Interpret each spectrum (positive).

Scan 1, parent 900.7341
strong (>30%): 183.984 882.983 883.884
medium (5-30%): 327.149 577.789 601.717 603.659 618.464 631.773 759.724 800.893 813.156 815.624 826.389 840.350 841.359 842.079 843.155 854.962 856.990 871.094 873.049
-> Best ion formula, uncertain: C52H103NO8P+. This scan alone may not settle the call. RT = 79.5 min

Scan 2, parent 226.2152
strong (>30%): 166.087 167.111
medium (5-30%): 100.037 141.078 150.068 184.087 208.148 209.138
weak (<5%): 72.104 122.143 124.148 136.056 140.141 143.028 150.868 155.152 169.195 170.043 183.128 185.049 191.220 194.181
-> Best ion formula, uncertain: C14H28NO+. This scan alone may not settle the call. Much of the strong signal is not assigned to this ion. RT = 79.6 min

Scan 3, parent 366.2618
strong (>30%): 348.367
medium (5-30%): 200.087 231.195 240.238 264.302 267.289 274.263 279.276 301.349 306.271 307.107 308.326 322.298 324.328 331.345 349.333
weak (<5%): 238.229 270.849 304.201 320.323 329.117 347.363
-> Best ion formula, uncertain: C21H36NO4+. This scan alone may not settle the call. Much of the strong signal is not assigned to this ion. RT = 79.6 min

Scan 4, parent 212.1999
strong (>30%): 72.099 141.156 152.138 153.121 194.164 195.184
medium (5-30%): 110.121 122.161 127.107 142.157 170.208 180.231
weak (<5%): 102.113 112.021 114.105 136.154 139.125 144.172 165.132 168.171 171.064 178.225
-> Best ion formula, uncertain: C13H26NO+. This scan alone may not settle the call. Much of the strong signal is not assigned to this ion. RT = 82.4 min

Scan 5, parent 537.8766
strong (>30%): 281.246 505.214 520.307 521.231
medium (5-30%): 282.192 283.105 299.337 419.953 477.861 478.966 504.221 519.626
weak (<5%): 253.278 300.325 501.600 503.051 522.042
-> Reads as inorganic or metal-containing ion. This scan alone may not settle the call. Confidence 0.78. RT = 82.8 min

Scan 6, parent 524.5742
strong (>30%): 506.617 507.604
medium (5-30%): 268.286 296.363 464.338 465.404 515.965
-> Reads as inorganic or metal-containing ion. Confidence 0.80. RT = 82.8 min

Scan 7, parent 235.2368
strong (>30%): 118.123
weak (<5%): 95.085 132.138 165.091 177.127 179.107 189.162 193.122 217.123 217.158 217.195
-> Best ion formula, uncertain: C12H31N2O2+. This scan alone may not settle the call. Confidence 0.78. RT = 83.8 min.
Annotated peaks: 118.123: C6H16NO+

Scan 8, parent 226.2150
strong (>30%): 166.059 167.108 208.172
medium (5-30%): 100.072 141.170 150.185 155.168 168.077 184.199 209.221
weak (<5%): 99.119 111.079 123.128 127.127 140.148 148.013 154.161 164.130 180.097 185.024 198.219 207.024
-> Best ion formula, uncertain: C14H28NO+. This scan alone may not settle the call. Much of the strong signal is not assigned to this ion. RT = 83.8 min

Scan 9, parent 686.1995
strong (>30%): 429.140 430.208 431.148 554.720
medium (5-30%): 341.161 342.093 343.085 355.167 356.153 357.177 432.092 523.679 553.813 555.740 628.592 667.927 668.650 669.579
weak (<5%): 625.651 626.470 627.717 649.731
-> Reads as siloxane background ion. This scan alone may not settle the call. Confidence 0.93. RT = 83.9 min

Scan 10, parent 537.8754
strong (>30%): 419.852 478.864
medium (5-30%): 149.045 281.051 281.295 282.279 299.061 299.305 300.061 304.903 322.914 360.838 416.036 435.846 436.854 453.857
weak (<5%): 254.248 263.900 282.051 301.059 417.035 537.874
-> Reads as inorganic or metal-containing ion. Confidence 0.80. RT = 83.9 min

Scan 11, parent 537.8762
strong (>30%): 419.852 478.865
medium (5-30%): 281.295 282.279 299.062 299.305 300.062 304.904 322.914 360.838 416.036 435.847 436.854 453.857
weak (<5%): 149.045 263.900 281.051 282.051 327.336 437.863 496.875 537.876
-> Reads as inorganic or metal-containing ion. Confidence 0.80. RT = 85.0 min

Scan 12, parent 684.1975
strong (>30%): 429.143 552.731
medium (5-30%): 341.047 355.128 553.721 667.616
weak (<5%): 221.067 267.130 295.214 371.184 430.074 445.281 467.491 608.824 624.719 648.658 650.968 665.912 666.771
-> Reads as siloxane background ion. This scan alone may not settle the call. Confidence 0.93. RT = 85.3 min

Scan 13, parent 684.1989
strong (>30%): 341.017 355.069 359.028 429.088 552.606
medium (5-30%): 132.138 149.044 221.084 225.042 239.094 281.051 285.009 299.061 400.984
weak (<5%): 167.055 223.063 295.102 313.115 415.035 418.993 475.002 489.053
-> Reads as siloxane background ion. Confidence 0.95. RT = 87.4 min

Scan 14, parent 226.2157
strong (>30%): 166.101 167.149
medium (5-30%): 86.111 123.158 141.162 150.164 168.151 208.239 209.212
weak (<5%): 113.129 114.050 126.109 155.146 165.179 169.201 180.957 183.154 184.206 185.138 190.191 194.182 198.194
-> Best ion formula, uncertain: C14H28NO+. This scan alone may not settle the call. Much of the strong signal is not assigned to this ion. RT = 88.2 min

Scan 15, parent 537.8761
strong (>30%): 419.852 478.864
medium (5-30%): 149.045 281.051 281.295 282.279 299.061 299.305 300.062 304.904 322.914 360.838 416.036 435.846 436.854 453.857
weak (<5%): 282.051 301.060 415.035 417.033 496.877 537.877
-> Reads as inorganic or metal-containing ion. Confidence 0.80. RT = 88.3 min

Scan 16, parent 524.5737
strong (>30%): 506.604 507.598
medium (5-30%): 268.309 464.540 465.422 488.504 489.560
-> Best ion formula, uncertain: C35H74NO+. This scan alone may not settle the call. RT = 88.4 min

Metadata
Organism: Homo sapiens
Instrument: LTQ Orbitrap Velos
Time: 36 h
Method: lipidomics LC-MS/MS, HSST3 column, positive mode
Material: primary lung fibroblasts
Treatment: mock infection (control)
Project: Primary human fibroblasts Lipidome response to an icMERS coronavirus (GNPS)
